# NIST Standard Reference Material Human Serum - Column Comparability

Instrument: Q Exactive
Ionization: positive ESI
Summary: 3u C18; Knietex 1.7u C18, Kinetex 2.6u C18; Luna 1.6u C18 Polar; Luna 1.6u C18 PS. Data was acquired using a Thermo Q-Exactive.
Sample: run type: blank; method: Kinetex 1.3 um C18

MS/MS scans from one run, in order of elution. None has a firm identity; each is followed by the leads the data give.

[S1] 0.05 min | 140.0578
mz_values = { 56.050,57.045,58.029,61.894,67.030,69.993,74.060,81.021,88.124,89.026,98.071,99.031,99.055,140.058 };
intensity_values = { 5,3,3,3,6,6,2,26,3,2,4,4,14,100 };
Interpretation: Low-mass fragments fit 99.055 C4H7N2O+, 74.060 C3H8NO+, 67.030 C3H3N2+, 57.045 C2H5N2+. Formula: undetermined. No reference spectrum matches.

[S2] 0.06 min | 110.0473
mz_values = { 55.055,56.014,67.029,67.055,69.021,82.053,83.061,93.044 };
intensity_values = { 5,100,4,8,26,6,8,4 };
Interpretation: Low-mass fragments fit 56.014 C2H2NO+. Formula: undetermined. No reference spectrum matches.

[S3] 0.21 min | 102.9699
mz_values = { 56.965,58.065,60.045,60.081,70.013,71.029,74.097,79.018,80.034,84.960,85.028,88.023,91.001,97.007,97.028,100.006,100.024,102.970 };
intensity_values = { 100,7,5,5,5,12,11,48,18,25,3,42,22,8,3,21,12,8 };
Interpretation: Likely calcium adduct ion: CaC2H2NNa+. (p = 0.53)

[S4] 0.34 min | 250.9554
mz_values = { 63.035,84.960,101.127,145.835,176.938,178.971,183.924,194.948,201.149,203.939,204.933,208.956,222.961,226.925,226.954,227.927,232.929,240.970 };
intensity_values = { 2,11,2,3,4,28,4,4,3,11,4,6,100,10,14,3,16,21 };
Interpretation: Reads as inorganic or metal-containing ion. (p = 0.80)

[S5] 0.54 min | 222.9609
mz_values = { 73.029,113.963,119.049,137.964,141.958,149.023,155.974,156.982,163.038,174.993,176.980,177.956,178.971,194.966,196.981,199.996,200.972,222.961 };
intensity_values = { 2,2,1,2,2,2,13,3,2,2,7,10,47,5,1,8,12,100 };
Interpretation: Reads as inorganic or metal-containing ion. (p = 0.80)

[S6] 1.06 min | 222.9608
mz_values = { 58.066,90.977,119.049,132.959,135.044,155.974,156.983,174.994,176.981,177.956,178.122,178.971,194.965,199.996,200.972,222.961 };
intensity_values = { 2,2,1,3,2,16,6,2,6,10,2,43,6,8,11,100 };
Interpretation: Reads as inorganic or metal-containing ion. (p = 0.80)

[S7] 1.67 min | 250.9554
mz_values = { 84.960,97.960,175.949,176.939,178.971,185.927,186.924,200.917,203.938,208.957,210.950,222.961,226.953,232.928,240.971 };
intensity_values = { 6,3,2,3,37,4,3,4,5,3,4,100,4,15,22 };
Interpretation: Reads as inorganic or metal-containing ion. (p = 0.80)

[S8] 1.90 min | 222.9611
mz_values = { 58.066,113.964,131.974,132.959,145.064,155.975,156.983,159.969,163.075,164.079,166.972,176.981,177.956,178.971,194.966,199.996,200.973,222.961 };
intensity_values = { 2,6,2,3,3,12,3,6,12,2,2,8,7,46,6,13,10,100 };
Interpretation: Reads as inorganic or metal-containing ion. (p = 0.80)

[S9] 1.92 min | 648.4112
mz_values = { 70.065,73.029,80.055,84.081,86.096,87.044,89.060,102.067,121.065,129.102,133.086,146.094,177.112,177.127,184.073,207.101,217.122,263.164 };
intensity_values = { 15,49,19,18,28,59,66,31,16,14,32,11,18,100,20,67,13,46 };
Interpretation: Low-mass fragments fit 133.086 C6H13O3+, 129.102 C6H13N2O+, 121.065 C8H9O+, 89.060 C4H9O2+, 87.044 C4H7O2+, 86.096 C5H12N+, 84.081 C5H10N+, 73.029 C3H5O2+, 70.065 C4H8N+. Ranked ion formulas (unconfirmed): C36H58NO9+ 0.28. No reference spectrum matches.

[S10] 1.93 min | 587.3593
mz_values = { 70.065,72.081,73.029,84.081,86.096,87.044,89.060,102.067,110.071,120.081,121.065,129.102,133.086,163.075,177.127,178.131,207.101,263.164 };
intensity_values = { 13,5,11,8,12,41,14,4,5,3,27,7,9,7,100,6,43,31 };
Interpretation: Low-mass fragments fit 133.086 C6H13O3+, 129.102 C6H13N2O+, 121.065 C8H9O+, 89.060 C4H9O2+, 87.044 C4H7O2+, 86.096 C5H12N+, 84.081 C5H10N+, 73.029 C3H5O2+, 70.065 C4H8N+. Formula: undetermined. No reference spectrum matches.

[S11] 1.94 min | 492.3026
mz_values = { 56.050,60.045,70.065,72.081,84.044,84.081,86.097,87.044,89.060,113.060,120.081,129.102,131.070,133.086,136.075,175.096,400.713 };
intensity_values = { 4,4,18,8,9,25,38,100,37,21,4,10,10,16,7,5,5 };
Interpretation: Best ion formula, uncertain: C20H46NO12+. Class: Organooxygen compounds. (p = 0.68).
Fragment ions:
  87.044 = C4H7O2+
  89.060 = C4H9O2+
  113.060 = C6H9O2+
  131.070 = C6H11O3+
  133.086 = C6H13O3+
  175.096 = C8H15O4+

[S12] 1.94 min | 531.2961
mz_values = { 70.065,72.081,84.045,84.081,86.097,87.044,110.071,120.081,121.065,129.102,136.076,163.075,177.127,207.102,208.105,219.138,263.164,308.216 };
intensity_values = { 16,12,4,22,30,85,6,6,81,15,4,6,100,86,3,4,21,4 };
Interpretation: Low-mass fragments fit 129.102 C6H13N2O+, 121.065 C8H9O+, 120.081 C8H10N+, 110.071 C5H8N3+, 87.044 C4H7O2+, 86.097 C5H12N+, 84.081 C5H10N+, 72.081 C4H10N+, 70.065 C4H8N+. Ranked ion formulas (unconfirmed): C31H39N4O4+ 0.15. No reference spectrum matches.

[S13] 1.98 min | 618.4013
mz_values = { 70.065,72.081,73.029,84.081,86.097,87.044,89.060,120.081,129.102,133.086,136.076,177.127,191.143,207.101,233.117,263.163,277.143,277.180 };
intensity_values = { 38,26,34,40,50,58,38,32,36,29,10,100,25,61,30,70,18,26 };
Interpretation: Low-mass fragments fit 136.076 C8H10NO+, 133.086 C6H13O3+, 129.102 C6H13N2O+, 120.081 C8H10N+, 89.060 C4H9O2+, 87.044 C4H7O2+, 86.097 C5H12N+, 84.081 C5H10N+, 73.029 C3H5O2+, 72.081 C4H10N+, 70.065 C4H8N+. Ranked ion formulas (unconfirmed): C35H56NO8+ 0.17. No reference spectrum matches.

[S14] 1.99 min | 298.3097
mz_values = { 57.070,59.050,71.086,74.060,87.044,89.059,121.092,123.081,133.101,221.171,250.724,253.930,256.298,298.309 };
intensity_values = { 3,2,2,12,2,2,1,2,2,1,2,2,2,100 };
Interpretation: Likely formula C19H39NO ([M+H]+, ion C19H40NO+). (p = 0.89).
Fragment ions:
  57.070 = C4H9+
  59.050 = C3H7O+
  71.086 = C5H11+
  74.060 = C3H8NO+
  298.309 = C19H40NO+ precursor
Structure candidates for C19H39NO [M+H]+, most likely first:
  14% N-hexadecyl-N-methylacetamide, CCCCCCCCCCCCCCCCN(C)C(C)=O
  86% something else

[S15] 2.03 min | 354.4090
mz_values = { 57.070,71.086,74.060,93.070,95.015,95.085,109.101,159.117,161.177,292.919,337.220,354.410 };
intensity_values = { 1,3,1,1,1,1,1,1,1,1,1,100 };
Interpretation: Composition C24H52N+; not identified further.
